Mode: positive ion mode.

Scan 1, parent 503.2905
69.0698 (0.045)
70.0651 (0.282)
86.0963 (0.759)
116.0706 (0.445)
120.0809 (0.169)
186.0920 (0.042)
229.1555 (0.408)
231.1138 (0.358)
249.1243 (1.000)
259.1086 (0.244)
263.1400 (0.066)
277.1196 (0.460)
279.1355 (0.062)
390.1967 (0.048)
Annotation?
Low-mass fragments fit 120.0809 C8H10N+, 116.0706 C5H10NO2+, 86.0963 C5H12N+, 70.0651 C4H8N+. Candidate ion formulas, none certain: C31H39N2O4+ (95% of fragment height). Retention time: 255 s.

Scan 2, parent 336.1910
69.0697 (0.038)
70.0650 (0.129) <C4H8N+>
75.0551 (0.128) <C2H7N2O+>
84.0806 (0.051) <C5H10N+>
86.0963 (0.353) <C5H12N+>
120.0808 (1.000) <C8H10N+>
132.1018 (0.055) <C6H14NO2+>
143.1180 (0.434) <C7H15N2O+>
163.9769 (0.041)
166.0864 (0.062) <C9H12NO2+>
177.1028 (0.032)
189.1238 (0.039)
336.1905 (0.032) <C17H26N3O4+ (precursor)>
Annotation?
[M+H]+ of C17H25N3O4; a weak lead is Gly-Leu-Phe, CC(C)CC(NC(=O)CN)C(=O)NC(Cc1ccccc1)C(=O)O or something close to it. Retention time: 255 s.
Candidates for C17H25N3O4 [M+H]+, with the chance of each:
  Gly-Leu-Phe, CC(C)CC(NC(=O)CN)C(=O)NC(Cc1ccccc1)C(=O)O 0.29
  Gly-Phe-Leu, CC(C)CC(NC(=O)C(Cc1ccccc1)NC(=O)CN)C(=O)O 0.05
  Gly-Phe-Ile, CCC(C)C(NC(=O)C(Cc1ccccc1)NC(=O)CN)C(=O)O 0.05
  Gly-Ile-Phe, CCC(C)C(NC(=O)CN)C(=O)NC(Cc1ccccc1)C(=O)O 0.05
  other 0.56

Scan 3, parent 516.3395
72.0808 (0.198) <C4H10N+>
86.0965 (1.000) <C5H12N+>
143.1183 (0.237) <C7H15N2O+>
145.0977 (0.080) <C6H13N2O2+>
159.1134 (0.108) <C7H15N2O2+>
171.1138 (0.102) <C8H15N2O2+>
185.1659 (0.102) <C10H21N2O+>
199.1816 (0.092)
215.1397 (0.083) <C10H19N2O3+>
233.1511 (0.103)
239.1772 (0.097)
268.1665 (0.077) <C13H22N3O3+>
284.1989 (0.206)
315.0912 (0.097)
Best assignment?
Tentative composition C24H46N5O7+. This ion alone may not settle the call. Retention time: 256 s.

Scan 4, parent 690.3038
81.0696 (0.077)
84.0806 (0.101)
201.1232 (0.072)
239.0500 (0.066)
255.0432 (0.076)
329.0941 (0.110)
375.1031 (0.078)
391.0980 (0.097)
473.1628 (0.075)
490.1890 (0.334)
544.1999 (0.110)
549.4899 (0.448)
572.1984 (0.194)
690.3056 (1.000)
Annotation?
Low-mass fragments fit 84.0806 C5H10N+, 81.0696 C6H9+. Retention time: 258 s.

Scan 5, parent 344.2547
70.0649 (0.100) <C4H8N+>
72.0805 (0.656) <C4H10N+>
86.0962 (1.000) <C5H12N+>
185.1650 (0.544) <C10H21N2O+>
213.1599 (0.078) <C11H21N2O2+>
231.1708 (0.047) <C11H23N2O3+>
Identity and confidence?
[M+H]+ of C17H33N3O4; a weak lead is Val-Leu-Ile, CCC(C)C(NC(=O)C(CC(C)C)NC(=O)C(N)C(C)C)C(=O)O or something close to it. Likely class: Polypeptides. Retention time: 262 s.
Candidates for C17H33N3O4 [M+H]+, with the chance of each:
  Val-Ile-Ile, CCC(C)C(NC(=O)C(NC(=O)C(N)C(C)C)C(C)CC)C(=O)O 0.06
  Val-Ile-Leu, CCC(C)C(NC(=O)C(N)C(C)C)C(=O)NC(CC(C)C)C(=O)O 0.04
  Val-Leu-Ile, CCC(C)C(NC(=O)C(CC(C)C)NC(=O)C(N)C(C)C)C(=O)O 0.03
  other 0.87

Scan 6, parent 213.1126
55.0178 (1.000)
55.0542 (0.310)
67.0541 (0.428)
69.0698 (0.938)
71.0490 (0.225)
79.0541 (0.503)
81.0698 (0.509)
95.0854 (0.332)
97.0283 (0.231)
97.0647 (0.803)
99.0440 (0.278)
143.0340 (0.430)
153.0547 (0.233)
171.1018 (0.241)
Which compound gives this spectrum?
Losses from the precursor: C2H2O to 171.1018, C5H8O4 to 81.0698, C6H10O4 to 67.0541. Low-mass fragments fit 171.1018 C9H15O3+, 153.0547 C8H9O3+, 143.0340 C6H7O4+, 99.0440 C5H7O2+, 97.0647 C6H9O+, 97.0283 C5H5O2+, 95.0854 C7H11+, 81.0698 C6H9+, 79.0541 C6H7+, 71.0490 C4H7O+, 69.0698 C5H9+, 67.0541 C5H7+, 55.0542 C4H7+, 55.0178 C3H3O+. Retention time: 262 s.

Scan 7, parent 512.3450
70.0652 (0.355) <C4H8N+>
72.0808 (0.035)
84.0809 (0.122) <C5H10N+>
86.0965 (0.281) <C5H12N+>
129.1023 (1.000) <C6H13N2O+>
169.1338 (0.508) <C9H17N2O+>
197.1287 (0.293) <C10H17N2O2+>
231.1707 (0.060) <C11H23N2O3+>
242.1868 (0.228) <C12H24N3O2+>
244.1660 (0.070) <C11H22N3O3+>
328.2234 (0.398) <C16H30N3O4+>
512.3439 (0.067) <C25H46N5O6+ (precursor)>
Which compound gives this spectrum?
Ion C25H46N5O6+, likely [M+H]+ of C25H45N5O6; structure open. Retention time: 267 s.

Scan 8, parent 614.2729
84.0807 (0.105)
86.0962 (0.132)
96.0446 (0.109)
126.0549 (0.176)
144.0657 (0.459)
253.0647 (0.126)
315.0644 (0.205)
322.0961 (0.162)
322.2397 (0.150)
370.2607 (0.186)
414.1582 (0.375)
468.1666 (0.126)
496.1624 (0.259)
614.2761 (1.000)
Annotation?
Low-mass fragments fit 144.0657 C6H10NO3+, 126.0549 C6H8NO2+, 96.0446 C5H6NO+, 86.0962 C5H12N+, 84.0807 C5H10N+. Retention time: 268 s.

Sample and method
Source: Streptomyces coelicolor
Instrument: Orbitrap ID-X
Run details: method: Orbitrap ID-X LC-MS/MS; extract: butanol
Study: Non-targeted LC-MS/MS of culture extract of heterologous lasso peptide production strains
